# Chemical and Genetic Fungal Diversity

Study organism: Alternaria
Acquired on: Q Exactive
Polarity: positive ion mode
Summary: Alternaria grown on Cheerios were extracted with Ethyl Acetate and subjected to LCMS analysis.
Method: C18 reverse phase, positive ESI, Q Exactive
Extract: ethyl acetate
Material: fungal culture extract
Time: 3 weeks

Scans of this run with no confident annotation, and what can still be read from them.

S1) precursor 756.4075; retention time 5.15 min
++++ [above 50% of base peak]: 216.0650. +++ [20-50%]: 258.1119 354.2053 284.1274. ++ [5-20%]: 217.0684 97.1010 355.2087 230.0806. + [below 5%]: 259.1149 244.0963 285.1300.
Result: Small ions: 97.1010 C7H13+. Ranked ion formulas (unconfirmed): C43H59NNaO9+ (100% of fragment height). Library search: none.

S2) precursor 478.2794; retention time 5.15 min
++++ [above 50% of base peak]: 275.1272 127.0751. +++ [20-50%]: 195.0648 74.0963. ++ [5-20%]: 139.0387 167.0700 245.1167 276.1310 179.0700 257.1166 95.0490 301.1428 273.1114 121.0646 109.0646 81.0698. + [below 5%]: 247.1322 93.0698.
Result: Tentative composition C26H40NO7+.
Candidates for C26H36O7 [M+NH4]+, with the chance of each: Hydrocortisone aceponate, CCC(=O)OC1(C(=O)COC(C)=O)CCC2C3CCC4=CC(=O)CCC4(C)C3C(O)CC21C (0.10); something else (0.90)

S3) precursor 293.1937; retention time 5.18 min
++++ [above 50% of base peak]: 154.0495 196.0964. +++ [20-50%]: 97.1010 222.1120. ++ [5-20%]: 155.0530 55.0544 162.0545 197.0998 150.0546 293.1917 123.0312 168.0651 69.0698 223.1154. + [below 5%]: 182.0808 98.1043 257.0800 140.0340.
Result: Small ions: 97.1010 C7H13+, 69.0698 C5H9+, 55.0544 C4H7+. No confident formula. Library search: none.

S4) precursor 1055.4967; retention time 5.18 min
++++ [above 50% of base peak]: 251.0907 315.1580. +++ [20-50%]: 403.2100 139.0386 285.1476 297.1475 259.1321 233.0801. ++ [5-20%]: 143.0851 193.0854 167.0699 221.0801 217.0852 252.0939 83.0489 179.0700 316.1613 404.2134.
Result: Small ions: 143.0851 C11H11+, 139.0386 C7H7O3+, 83.0489 C5H7O+. No confident formula. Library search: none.

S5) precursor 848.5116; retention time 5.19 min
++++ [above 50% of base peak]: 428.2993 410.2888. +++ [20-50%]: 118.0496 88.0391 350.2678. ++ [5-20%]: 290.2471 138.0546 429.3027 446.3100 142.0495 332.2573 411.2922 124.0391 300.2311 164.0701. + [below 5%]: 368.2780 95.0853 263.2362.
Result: Small ions: 138.0546 C7H8NO2+, 118.0496 C4H8NO3+, 88.0391 C3H6NO2+. No confident formula. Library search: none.

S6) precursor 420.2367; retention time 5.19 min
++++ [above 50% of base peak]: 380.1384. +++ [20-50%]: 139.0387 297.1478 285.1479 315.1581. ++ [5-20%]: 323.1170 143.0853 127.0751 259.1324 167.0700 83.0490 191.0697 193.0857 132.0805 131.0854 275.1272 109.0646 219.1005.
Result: The ion is C23H34NO6+.

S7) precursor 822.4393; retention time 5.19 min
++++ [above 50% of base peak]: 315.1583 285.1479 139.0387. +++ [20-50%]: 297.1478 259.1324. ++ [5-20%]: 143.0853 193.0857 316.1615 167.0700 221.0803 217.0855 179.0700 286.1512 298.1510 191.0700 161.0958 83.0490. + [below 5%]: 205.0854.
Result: Tentatively Citreoviridin, COc1cc(=O)oc(C=CC=CC=CC(C)=CC2(C)OC(C)C(C)(O)C2O)c1C or a related isomer (C23H30O6, [2M+NH4]+). This ion alone may not settle the call.

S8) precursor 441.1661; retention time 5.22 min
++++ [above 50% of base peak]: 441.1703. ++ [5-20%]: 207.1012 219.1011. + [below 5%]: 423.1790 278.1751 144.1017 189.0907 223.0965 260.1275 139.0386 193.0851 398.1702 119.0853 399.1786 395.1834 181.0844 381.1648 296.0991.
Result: Small ions: 144.1017 C7H14NO2+, 139.0386 C7H7O3+, 119.0853 C9H11+. No confident formula. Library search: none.

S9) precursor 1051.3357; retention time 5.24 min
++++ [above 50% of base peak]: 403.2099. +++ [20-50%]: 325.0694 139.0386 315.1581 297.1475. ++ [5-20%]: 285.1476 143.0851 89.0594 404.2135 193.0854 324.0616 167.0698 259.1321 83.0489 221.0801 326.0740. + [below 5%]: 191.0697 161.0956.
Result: Small ions: 143.0851 C11H11+, 139.0386 C7H7O3+, 89.0594 C4H9O2+. No confident formula. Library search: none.

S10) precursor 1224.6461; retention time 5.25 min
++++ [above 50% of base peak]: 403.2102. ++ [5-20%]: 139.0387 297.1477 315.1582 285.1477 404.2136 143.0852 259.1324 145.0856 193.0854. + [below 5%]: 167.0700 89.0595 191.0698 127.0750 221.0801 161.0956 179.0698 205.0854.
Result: Small ions: 145.0856 C7H13O3+, 143.0852 C11H11+, 139.0387 C7H7O3+. No confident formula. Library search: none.

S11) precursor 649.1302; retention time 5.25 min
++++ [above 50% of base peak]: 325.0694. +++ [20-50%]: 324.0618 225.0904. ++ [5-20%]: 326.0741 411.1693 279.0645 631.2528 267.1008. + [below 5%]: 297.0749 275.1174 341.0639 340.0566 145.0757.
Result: Tentative composition C36H25O12+.

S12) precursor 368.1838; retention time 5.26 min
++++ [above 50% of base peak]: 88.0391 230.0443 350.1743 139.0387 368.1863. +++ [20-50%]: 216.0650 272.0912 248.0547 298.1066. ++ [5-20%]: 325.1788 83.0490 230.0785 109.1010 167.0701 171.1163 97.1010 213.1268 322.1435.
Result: Losses from the precursor: H2O to 350.1743, HNCO to 325.1788. Tentative composition C22H26NO4+.

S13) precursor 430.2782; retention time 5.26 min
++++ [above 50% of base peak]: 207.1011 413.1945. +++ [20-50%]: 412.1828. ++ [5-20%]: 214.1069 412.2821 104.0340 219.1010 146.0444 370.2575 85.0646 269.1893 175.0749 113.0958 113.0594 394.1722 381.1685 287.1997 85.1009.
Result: Losses from the precursor: C2H4O2 to 370.2575. Likely formula C22H39NO7 ([M+H]+, ion C22H40NO7+). This scan alone may not settle the call.
Candidates for C22H39NO7 [M+H]+, with the chance of each: CCCCCCC(=O)CCCCCCC=CC(OC(C)=O)C(O)C(O)C(N)C(=O)O (in silico) (0.09); CCCCCCC(=O)CCCCCCC=CC(O)C(OC(C)=O)C(O)C(N)C(=O)O (in silico) (0.03); something else (0.88)

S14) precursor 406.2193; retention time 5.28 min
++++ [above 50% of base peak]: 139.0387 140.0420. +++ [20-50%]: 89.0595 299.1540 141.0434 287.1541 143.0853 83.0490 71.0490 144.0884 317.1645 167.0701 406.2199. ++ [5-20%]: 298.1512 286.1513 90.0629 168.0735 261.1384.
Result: Tentative composition C22H32NO6+. This scan alone may not settle the call.

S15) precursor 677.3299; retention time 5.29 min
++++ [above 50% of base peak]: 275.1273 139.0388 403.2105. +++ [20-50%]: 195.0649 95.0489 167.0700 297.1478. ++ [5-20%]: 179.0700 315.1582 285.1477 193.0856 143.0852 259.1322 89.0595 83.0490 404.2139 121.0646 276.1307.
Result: Small ions: 143.0852 C11H11+, 139.0388 C7H7O3+, 95.0489 C6H7O+. Ranked ion formulas (unconfirmed): C39H49O10+ (97% of fragment height). Top candidate: [M+H]+ of C39H48O10. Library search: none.

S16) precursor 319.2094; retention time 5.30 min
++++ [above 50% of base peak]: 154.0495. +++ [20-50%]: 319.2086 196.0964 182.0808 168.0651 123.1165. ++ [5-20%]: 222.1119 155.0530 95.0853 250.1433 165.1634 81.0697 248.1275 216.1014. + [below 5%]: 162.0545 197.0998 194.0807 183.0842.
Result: Tentative composition C19H28NO3+. What was isolated is the M+1 isotope of that ion.

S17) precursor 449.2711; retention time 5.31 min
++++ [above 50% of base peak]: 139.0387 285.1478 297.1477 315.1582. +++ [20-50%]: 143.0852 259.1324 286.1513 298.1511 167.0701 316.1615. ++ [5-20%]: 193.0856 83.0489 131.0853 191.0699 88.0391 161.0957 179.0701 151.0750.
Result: Small ions: 143.0852 C11H11+, 139.0387 C7H7O3+, 83.0489 C5H7O+. No confident formula. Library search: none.

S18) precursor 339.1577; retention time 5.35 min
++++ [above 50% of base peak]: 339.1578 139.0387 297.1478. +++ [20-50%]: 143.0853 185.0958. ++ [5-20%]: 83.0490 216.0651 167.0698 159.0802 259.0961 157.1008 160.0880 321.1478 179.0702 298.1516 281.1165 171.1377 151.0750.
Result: Losses from the precursor: H2O to 321.1478, C2H2O to 297.1478. Tentative composition C21H23O4+.

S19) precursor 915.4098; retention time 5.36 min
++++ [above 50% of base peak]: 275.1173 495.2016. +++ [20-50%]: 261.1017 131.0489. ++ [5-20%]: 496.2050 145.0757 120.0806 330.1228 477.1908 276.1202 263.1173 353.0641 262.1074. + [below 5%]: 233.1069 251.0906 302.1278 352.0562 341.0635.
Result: Small ions: 145.0757 C9H9N2+, 120.0806 C8H10N+. No confident formula. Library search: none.

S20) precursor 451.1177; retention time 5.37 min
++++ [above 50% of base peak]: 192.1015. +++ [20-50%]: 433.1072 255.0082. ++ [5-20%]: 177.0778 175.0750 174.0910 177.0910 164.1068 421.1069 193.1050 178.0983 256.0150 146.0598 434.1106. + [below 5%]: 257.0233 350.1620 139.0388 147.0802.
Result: Losses from the precursor: H2O to 433.1072. Small ions: 164.1068 C10H14NO+. No confident formula. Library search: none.

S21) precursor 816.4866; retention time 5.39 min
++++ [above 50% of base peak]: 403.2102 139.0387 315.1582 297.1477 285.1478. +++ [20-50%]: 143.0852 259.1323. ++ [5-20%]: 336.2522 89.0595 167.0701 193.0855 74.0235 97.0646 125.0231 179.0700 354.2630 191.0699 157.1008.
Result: Tentative composition C45H70NO12+.

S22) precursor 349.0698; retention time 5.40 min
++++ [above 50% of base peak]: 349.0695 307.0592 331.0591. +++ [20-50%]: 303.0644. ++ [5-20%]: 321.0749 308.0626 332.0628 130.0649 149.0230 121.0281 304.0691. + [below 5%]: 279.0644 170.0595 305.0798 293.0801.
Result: Losses from the precursor: H2O to 331.0591, CO to 321.0749, C2H2O to 307.0592, CH2O2 to 303.0644. Likely formula C20H12O6 ([M+H]+, ion C20H13O6+).
Candidates for C20H12O6 [M+H]+, with the chance of each: Sphaerolone, O=C1C=C2OC3(O)CC(=O)c4c(O)cccc4C3=C2c2cccc(O)c21 (0.05); 8-acetyl-1,6,11-trihydroxytetracene-5,12-dione, CC(=O)c1ccc2c(O)c3c(c(O)c2c1)C(=O)c1cccc(O)c1C3=O (0.03); O=C1C2=C3C(=O)c4c(O)cccc4C3(O)CC2C(=O)c2c(O)cccc21 (0.03); something else (0.89)

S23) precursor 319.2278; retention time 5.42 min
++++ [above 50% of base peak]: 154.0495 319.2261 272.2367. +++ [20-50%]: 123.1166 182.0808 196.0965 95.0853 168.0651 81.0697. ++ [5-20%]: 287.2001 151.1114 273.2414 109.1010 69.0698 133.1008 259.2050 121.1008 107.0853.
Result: Small ions: 123.1166 C9H15+, 95.0853 C7H11+, 81.0697 C6H9+. No confident formula. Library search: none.

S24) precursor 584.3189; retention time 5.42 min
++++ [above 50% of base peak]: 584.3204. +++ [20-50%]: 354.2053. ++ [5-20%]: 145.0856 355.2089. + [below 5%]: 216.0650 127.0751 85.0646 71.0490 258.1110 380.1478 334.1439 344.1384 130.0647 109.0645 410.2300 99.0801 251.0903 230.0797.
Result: Small ions: 145.0856 C7H13O3+, 127.0751 C7H11O2+, 85.0646 C5H9O+. No confident formula. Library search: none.

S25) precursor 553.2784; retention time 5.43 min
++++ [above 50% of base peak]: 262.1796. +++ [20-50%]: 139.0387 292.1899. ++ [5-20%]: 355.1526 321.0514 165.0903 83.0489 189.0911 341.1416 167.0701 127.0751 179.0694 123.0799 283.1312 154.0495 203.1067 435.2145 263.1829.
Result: Small ions: 139.0387 C7H7O3+, 127.0751 C7H11O2+, 83.0489 C5H7O+. No confident formula. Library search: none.
